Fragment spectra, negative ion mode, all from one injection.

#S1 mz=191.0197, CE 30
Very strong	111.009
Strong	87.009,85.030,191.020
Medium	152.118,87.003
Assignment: [M-H]- of C6H8O7; a weak lead is Citric acid, O=C(O)CC(O)(CC(=O)O)C(=O)O or something close to it. Likely class: Carboxylic acids and derivatives. Observed at 4.1 min.
Peak assignments: 85.030 = C4H5O2-; 87.009 = C3H3O3-; 111.009 = C5H3O3-; 191.020 = precursor
Chance of each structure for C6H8O7 [M-H]-: Citric acid, O=C(O)CC(O)(CC(=O)O)C(=O)O 43%; other 57%

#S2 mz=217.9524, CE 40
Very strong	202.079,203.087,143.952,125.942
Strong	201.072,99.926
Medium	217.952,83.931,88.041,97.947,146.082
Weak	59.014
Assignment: Neutral losses: C2H2O3 to 143.952. Observed at 4.1 min.

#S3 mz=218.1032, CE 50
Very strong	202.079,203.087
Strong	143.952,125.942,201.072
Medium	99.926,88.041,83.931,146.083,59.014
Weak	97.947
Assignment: Ion formula probably C9H16NO5-. This spectrum alone may not be enough to confirm it. Much of the strong signal is not assigned to this ion. The spectrum may be mixed. Observed at 4.1 min.

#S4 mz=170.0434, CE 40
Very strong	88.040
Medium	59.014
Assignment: Likely 3-aminoisobutanoic acid, CC(CN)C(=O)O (C4H9NO2, [M-H+HCOONa]-). This ion alone may not settle the call. Observed at 4.1 min.
Peak assignments: 59.014 = C2H3O2- acetate or sugar cross-ring ion; 88.040 = C3H6NO2-

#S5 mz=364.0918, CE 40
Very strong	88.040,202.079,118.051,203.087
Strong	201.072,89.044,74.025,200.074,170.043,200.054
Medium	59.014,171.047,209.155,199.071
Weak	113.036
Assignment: By mass alone: 118.051 C4H8NO3-, 88.040 C3H6NO2-, 74.025 C2H4NO2-, 59.014 C2H3O2-. Possible markers: 74.025 (glycinate). Observed at 4.1 min.

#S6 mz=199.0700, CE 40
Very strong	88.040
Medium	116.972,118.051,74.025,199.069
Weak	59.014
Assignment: By mass alone: 118.051 C4H8NO3-, 88.040 C3H6NO2-, 74.025 C2H4NO2-. Observed at 4.2 min.

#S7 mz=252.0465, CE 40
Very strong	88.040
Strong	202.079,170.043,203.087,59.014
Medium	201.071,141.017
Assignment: By mass alone: 59.014 C2H3O2-. Observed at 4.2 min.

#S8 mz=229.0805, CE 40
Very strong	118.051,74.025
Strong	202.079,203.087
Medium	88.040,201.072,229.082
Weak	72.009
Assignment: By mass alone: 118.051 C4H8NO3-, 88.040 C3H6NO2-, 74.025 C2H4NO2-. Possible markers: 74.025 (glycinate). Observed at 4.2 min.

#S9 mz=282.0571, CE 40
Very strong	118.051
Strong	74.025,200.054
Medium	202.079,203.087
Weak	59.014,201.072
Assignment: By mass alone: 74.025 C2H4NO2-. Possible markers: 74.025 (glycinate). Tentative formulas, best first: C7H12N3O9- 0.39. Observed at 4.2 min.

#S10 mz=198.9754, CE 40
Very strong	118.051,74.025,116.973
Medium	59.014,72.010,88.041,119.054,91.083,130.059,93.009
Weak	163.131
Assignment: Reads as salt cluster ion (C4H6O4ClNa2-). Observed at 4.2 min.

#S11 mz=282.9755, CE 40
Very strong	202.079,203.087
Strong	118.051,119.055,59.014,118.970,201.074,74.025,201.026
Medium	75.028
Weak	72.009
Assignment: By mass alone: 74.025 C2H4NO2-, 59.014 C2H3O2-. Possible markers: 74.025 (glycinate). The spectrum may be mixed. Observed at 4.2 min.

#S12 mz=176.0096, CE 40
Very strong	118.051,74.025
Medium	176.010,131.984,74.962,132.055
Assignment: No confident match or formula. Observed at 4.2 min.

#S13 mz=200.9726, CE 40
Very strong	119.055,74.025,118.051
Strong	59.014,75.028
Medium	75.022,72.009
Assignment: By mass alone: 59.014 C2H3O2-. The spectrum may be mixed. Observed at 4.2 min.

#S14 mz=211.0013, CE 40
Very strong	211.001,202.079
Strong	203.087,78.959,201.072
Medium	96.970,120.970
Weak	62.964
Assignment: C5H8O7P-; most likely C5H9O7P as [M-H]-. No structure assigned. Observed at 4.2 min.

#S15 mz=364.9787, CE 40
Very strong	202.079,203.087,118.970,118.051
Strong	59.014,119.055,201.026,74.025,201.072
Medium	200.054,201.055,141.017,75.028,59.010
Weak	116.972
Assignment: By mass alone: 118.051 C4H8NO3-, 74.025 C2H4NO2-, 59.014 C2H3O2-. Possible markers: 74.025 (glycinate). The spectrum may be mixed. Observed at 4.2 min.

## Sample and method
Instrument: Thermo Orbitrap Exploris 120
Sample: run type: pooled QC; material: Tumor cells; chromatography: HILIC; Atlantis Premier BEH Z-HILIC Column (2.1 × 100 mm, 1.7 μm)
Project: Metabolic Flux Analysis of Glycolysis and the Pentose Phosphate Pathway Using U-¹³C-Glucose Stable Isotope Tracing in Wild-type and sgTIGAR HT-29 Cl.16E Cells
Accession: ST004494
